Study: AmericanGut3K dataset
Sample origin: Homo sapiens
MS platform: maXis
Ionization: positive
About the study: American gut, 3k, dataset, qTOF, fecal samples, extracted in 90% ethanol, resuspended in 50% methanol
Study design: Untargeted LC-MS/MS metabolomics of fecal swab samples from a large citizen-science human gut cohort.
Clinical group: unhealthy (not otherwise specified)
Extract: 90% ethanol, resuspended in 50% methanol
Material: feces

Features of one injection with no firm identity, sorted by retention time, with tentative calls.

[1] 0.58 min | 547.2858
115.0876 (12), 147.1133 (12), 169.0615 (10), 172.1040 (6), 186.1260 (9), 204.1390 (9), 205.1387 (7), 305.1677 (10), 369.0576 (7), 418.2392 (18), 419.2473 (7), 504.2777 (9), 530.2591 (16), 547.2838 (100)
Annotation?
Precursor loses NH3 to 530.2591. Small ions: 115.0876 C5H11N2O+. No formula scored well. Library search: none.

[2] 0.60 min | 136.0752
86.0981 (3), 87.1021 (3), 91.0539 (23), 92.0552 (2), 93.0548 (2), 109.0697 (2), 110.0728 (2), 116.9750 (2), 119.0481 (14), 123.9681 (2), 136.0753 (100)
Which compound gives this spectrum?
Ion formula C8H10NO+; adduct and structure open. A better scan would help confirm this. Estimated probability 0.97.
Fragment ions: 91.0539 = C7H7+ (loss of CH3NO); 136.0753 = C8H10NO+ (precursor)

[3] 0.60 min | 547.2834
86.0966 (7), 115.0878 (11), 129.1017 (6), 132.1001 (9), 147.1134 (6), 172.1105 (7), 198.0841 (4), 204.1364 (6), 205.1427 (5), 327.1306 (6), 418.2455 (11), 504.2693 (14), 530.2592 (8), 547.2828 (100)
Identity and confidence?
Precursor loses NH3 to 530.2592. Small ions: 86.0966 C5H12N+. Commonly read as 86.0966 (leucine or isoleucine immonium), though other structures fit. No formula scored well. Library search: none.

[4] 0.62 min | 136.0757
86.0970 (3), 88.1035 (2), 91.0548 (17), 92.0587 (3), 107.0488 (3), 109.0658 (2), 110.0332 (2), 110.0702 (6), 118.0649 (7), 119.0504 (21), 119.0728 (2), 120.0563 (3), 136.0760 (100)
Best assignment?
Ion formula C8H10NO+; adduct and structure open. A better scan would help confirm this.

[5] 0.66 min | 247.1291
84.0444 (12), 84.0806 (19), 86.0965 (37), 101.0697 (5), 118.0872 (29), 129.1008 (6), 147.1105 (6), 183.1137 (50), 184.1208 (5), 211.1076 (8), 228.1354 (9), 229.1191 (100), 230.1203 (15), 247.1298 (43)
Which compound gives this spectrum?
[M+H]+ of C10H18N2O5; a weak lead is H-glu-val-oh, CC(C)C(NC(=O)C(N)CCC(=O)O)C(=O)O or something close to it. Likely class: Carboxylic acids and derivatives. Estimated probability 0.54.
Chance of each structure for C10H18N2O5 [M+H]+: H-glu-val-oh, CC(C)C(NC(=O)C(N)CCC(=O)O)C(=O)O (54%); gamma-glutamylvaline, CC(C)C(NC(=O)CCC(N)C(=O)O)C(=O)O (4%); something else (42%)
Fragment ions: 84.0444 = C4H6NO+; 84.0806 = C5H10N+; 86.0965 = C5H12N+; 118.0872 = C5H12NO2+; 183.1137 = C9H15N2O2+ (loss of CH2O2 + H2O); 211.1076 = C10H15N2O3+ (loss of 2 H2O); 229.1191 = C10H17N2O4+ (loss of H2O); 247.1298 = C10H19N2O5+ (precursor)

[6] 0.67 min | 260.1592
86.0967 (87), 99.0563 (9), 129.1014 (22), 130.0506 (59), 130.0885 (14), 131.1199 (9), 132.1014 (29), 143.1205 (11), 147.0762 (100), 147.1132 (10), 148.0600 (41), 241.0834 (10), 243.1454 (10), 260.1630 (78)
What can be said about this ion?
Small ions: 147.0762 C5H11N2O3+, 130.0506 C5H8NO3+, 86.0967 C5H12N+. Commonly read as 86.0967 (leucine or isoleucine immonium), though other structures fit. No formula scored well. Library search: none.

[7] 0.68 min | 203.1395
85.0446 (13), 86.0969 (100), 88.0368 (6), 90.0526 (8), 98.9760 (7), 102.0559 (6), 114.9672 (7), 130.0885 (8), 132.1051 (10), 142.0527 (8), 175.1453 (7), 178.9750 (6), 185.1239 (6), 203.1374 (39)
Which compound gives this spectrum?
C9H19N2O3+; most likely C9H18N2O3 as [M+H]+. No structure assigned. Likely class: Carboxylic acids and derivatives. Estimated probability 0.84.
Chance of each structure for C9H18N2O3 [M+H]+: Ala-Ile, CCC(C)C(NC(=O)C(C)N)C(=O)O (25%); Leu-ala, CC(C)CC(N)C(=O)NC(C)C(=O)O (8%); Ala-Leu, CC(C)CC(NC(=O)C(C)N)C(=O)O (8%); something else (59%)
Fragment ions: 86.0969 = C5H12N+; 102.0559 = C4H8NO2+; 175.1453 = C8H19N2O2+ (loss of CO); 203.1374 = C9H19N2O3+ (precursor)

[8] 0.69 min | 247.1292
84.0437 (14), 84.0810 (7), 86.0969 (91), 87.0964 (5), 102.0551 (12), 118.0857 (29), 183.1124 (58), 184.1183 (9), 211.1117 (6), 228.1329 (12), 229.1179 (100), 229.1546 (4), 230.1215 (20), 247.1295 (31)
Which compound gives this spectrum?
[M+H]+ of C10H18N2O5; a weak lead is H-glu-val-oh, CC(C)C(NC(=O)C(N)CCC(=O)O)C(=O)O or something close to it. Likely class: Carboxylic acids and derivatives. Estimated probability 0.55.
Chance of each structure for C10H18N2O5 [M+H]+: H-glu-val-oh, CC(C)C(NC(=O)C(N)CCC(=O)O)C(=O)O (55%); gamma-glutamylvaline, CC(C)C(NC(=O)CCC(N)C(=O)O)C(=O)O (4%); something else (41%)
Fragment ions: 84.0437 = C4H6NO+; 84.0810 = C5H10N+; 86.0969 = C5H12N+; 102.0551 = C4H8NO2+; 118.0857 = C5H12NO2+; 183.1124 = C9H15N2O2+ (loss of CH2O2 + H2O); 229.1179 = C10H17N2O4+ (loss of H2O); 247.1295 = C10H19N2O5+ (precursor)

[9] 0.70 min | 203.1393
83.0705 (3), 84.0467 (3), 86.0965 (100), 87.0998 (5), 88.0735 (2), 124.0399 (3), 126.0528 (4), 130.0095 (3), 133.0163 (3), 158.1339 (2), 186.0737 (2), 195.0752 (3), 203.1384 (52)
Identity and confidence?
C9H19N2O3+; most likely C9H18N2O3 as [M+H]+. No structure assigned. Likely class: Carboxylic acids and derivatives. A better scan would help confirm this. Estimated probability 0.83.
Fragment ions: 86.0965 = C5H12N+; 203.1384 = C9H19N2O3+ (precursor)

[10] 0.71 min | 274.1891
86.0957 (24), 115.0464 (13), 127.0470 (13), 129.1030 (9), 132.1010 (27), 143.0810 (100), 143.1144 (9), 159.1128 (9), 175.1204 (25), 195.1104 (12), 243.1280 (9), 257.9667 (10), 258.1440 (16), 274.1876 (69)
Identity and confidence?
Small ions: 129.1030 C6H13N2O+, 86.0957 C5H12N+. Commonly read as 86.0957 (leucine or isoleucine immonium), though other structures fit. No formula scored well. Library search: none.

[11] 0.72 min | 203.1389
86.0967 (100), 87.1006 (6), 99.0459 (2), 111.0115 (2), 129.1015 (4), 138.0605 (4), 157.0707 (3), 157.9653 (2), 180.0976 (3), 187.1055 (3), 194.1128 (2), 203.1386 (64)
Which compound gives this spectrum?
C9H19N2O3+; most likely C9H18N2O3 as [M+H]+. No structure assigned. Likely class: Carboxylic acids and derivatives. A better scan would help confirm this. Estimated probability 0.83.
Fragment ions: 86.0967 = C5H12N+; 129.1015 = C6H13N2O+ (loss of C3H6O2); 203.1386 = C9H19N2O3+ (precursor)

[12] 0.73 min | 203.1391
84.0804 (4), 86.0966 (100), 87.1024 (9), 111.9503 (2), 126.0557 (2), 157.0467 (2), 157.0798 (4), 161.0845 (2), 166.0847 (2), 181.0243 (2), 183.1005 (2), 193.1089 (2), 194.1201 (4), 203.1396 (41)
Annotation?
C9H19N2O3+; most likely C9H18N2O3 as [M+H]+. No structure assigned. Likely class: Carboxylic acids and derivatives. A better scan would help confirm this. Estimated probability 0.83.
Fragment ions: 86.0966 = C5H12N+; 203.1396 = C9H19N2O3+ (precursor)

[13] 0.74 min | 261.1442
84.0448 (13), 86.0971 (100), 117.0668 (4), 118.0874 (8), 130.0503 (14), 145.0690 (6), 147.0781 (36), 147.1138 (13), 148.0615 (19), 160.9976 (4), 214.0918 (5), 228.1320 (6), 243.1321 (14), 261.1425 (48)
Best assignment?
[M+H]+ of C11H20N2O5; a weak lead is Leu-Glu, CC(C)CC(N)C(=O)NC(CCC(=O)O)C(=O)O or something close to it. Likely class: Carboxylic acids and derivatives. Estimated probability 0.69.
Chance of each structure for C11H20N2O5 [M+H]+: Isoleucylglutamate, CCC(C)C(N)C(=O)NC(CCC(=O)O)C(=O)O (16%); Leu-Glu, CC(C)CC(N)C(=O)NC(CCC(=O)O)C(=O)O (8%); something else (76%)
Fragment ions: 84.0448 = C4H6NO+; 86.0971 = C5H12N+; 117.0668 = C4H9N2O2+; 118.0874 = C5H12NO2+; 130.0503 = C5H8NO3+; 147.1138 = C6H15N2O2+; 148.0615 = C5H10NO4+; 261.1425 = C11H21N2O5+ (precursor)

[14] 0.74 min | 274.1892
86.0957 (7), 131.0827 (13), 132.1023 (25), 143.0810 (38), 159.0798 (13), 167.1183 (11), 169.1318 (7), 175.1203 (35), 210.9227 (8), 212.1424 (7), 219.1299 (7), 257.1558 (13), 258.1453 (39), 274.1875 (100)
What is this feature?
Small ions: 86.0957 C5H12N+. Commonly read as 86.0957 (leucine or isoleucine immonium), though other structures fit. No formula scored well. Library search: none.

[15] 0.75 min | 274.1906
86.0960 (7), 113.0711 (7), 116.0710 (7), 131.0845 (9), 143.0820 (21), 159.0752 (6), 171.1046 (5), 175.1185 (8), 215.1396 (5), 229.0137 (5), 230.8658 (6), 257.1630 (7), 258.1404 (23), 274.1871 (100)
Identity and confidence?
Small ions: 113.0711 C5H9N2O+, 86.0960 C5H12N+. Commonly read as 86.0960 (leucine or isoleucine immonium), though other structures fit. No formula scored well. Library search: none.

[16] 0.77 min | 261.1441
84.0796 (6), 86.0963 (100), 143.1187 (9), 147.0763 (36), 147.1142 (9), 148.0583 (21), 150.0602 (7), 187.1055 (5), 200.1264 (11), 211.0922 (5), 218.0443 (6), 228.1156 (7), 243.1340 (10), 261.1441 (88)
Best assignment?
C11H21N2O5+; most likely C11H20N2O5 as [M+H]+. No structure assigned. Estimated probability 0.84.
Fragment ions: 86.0963 = C5H12N+; 143.1187 = C7H15N2O+; 147.0763 = C5H11N2O3+; 243.1340 = C11H19N2O4+ (loss of H2O); 261.1441 = C11H21N2O5+ (precursor)

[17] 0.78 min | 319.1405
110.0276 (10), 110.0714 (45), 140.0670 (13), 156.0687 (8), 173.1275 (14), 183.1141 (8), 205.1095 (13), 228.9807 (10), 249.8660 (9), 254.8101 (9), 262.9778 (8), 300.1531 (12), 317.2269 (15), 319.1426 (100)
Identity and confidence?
Ion formula probably C15H19N4O4+.

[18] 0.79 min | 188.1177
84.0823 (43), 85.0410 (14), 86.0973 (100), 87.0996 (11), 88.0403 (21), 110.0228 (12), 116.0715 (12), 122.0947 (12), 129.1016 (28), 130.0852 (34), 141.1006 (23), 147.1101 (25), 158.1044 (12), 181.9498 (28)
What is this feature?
Ion formula probably C11H14N3+. Some main peaks are unassigned, so the spectrum may be mixed.

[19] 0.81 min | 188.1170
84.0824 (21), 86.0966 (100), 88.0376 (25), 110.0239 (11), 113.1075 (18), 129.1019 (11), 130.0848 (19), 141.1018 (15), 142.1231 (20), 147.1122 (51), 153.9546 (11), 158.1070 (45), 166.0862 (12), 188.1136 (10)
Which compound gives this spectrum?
Precursor loses CH2O to 158.1070. Small ions: 142.1231 C8H16NO+, 113.1075 C6H13N2+, 86.0966 C5H12N+. Commonly read as 86.0966 (leucine or isoleucine immonium), though other structures fit. No formula scored well. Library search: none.

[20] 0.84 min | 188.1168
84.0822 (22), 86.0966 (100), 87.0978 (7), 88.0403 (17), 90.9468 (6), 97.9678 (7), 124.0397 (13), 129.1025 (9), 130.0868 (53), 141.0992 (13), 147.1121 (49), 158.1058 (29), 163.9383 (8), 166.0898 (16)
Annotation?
Precursor loses CH2O to 158.1058. Small ions: 147.1121 C6H15N2O2+, 130.0868 C6H12NO2+, 86.0966 C5H12N+. Commonly read as 86.0966 (leucine or isoleucine immonium), though other structures fit. No formula scored well. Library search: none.

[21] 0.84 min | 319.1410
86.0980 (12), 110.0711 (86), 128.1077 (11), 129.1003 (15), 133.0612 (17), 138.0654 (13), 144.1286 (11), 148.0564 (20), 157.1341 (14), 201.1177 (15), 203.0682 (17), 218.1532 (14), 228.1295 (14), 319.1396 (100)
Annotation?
Ion formula probably C15H19N4O4+. A better scan would help confirm this.

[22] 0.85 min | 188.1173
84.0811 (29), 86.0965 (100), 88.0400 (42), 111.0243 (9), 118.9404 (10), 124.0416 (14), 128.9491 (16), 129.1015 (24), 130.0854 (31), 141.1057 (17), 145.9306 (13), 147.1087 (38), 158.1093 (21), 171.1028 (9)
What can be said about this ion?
Small ions: 86.0965 C5H12N+, 84.0811 C5H10N+. Commonly read as 86.0965 (leucine or isoleucine immonium), 84.0811 (lysine or pipecolate immonium), though other structures fit. No formula scored well. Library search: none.

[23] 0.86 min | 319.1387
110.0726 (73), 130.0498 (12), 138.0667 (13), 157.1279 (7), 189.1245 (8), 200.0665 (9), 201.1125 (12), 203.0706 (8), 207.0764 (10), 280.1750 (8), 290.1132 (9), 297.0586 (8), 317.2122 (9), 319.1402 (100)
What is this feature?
Ion formula probably C15H19N4O4+. Estimated probability 0.62.
Chance of each structure for C15H18N4O4 [M+H]+: histidyltyrosine, NC(Cc1cnc[nH]1)C(=O)NC(Cc1ccc(O)cc1)C(=O)O (38%); something else (62%)
Fragment ions: 130.0498 = C5H8NO3+; 138.0667 = C6H8N3O+; 200.0665 = C7H10N3O4+; 203.0706 = C12H11O3+; 207.0764 = C10H11N2O3+; 290.1132 = C14H16N3O4+ (loss of CH3N); 319.1402 = C15H19N4O4+ (precursor)

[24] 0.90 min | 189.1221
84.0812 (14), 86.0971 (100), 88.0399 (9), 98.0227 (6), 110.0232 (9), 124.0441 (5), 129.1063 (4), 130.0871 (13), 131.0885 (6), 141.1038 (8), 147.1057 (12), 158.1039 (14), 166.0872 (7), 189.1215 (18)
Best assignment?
C8H17N2O3+; most likely C8H16N2O3 as [M+H]+. No structure assigned. A better scan would help confirm this. Estimated probability 0.88.
Fragment ions: 84.0812 = C5H10N+; 86.0971 = C5H12N+; 88.0399 = C3H6NO2+; 98.0227 = C4H4NO2+ (loss of C4H13NO); 130.0871 = C6H12NO2+ (loss of C2H5NO); 189.1215 = C8H17N2O3+ (precursor)

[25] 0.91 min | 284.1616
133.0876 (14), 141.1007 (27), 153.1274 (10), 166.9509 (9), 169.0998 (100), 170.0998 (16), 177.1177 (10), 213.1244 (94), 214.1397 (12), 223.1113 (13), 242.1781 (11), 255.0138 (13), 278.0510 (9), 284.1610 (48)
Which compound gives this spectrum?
Ion formula probably C13H22N3O4+. Some main peaks are unassigned, so the spectrum may be mixed.

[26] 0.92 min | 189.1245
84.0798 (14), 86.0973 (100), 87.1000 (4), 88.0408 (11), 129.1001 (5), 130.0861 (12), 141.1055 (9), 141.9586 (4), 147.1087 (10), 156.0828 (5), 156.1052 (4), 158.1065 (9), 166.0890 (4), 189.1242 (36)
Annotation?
C8H17N2O3+; most likely C8H16N2O3 as [M+H]+. No structure assigned. Likely class: Carboxylic acids and derivatives. A better scan would help confirm this. Estimated probability 0.89.
Fragment ions: 84.0798 = C5H10N+; 86.0973 = C5H12N+; 130.0861 = C6H12NO2+ (loss of C2H5NO); 189.1242 = C8H17N2O3+ (precursor)

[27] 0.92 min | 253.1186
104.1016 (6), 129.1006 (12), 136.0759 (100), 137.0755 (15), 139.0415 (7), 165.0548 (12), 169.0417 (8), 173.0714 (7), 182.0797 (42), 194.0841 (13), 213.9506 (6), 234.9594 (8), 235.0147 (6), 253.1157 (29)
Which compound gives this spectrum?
C12H17N2O4+; most likely C12H16N2O4 as [M+H]+. No structure assigned. Estimated probability 0.78.
Chance of each structure for C12H16N2O4 [M+H]+: CC(N)C(=O)NC(Cc1ccc(O)cc1)C(=O)O (30%); H-Beta-Ala-Tyr-OH, NCCC(=O)NC(Cc1ccc(O)cc1)C(=O)O (12%); something else (58%)
Fragment ions: 136.0759 = C8H10NO+; 165.0548 = C9H9O3+ (loss of C3H8N2O); 173.0714 = C10H9N2O+ (loss of C2H8O3); 253.1157 = C12H17N2O4+ (precursor)

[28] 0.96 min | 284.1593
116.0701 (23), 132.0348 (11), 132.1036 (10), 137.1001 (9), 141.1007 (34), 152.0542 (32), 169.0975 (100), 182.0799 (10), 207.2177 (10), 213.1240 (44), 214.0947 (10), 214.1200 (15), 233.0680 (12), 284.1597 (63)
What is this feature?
Ion formula probably C13H22N3O4+. A better scan would help confirm this. Estimated probability 0.71.
Chance of each structure for C13H21N3O4 [M+H]+: Ala-Pro-Pro, CC(N)C(=O)N1CCCC1C(=O)N1CCCC1C(=O)O (24%); Pro-Ala-Pro, CC(NC(=O)C1CCCN1)C(=O)N1CCCC1C(=O)O (7%); something else (69%)
Fragment ions: 116.0701 = C5H10NO2+; 169.0975 = C8H13N2O2+; 213.1240 = C10H17N2O3+ (loss of C3H5NO); 284.1597 = C13H22N3O4+ (precursor)

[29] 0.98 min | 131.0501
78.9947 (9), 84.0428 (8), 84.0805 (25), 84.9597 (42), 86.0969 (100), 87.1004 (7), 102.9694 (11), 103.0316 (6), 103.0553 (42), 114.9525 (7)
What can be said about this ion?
Precursor loses CO to 103.0553. Small ions: 103.0553 C8H7+, 84.0805 C5H10N+. Commonly read as 84.0805 (lysine or pipecolate immonium), though other structures fit. No formula scored well. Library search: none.
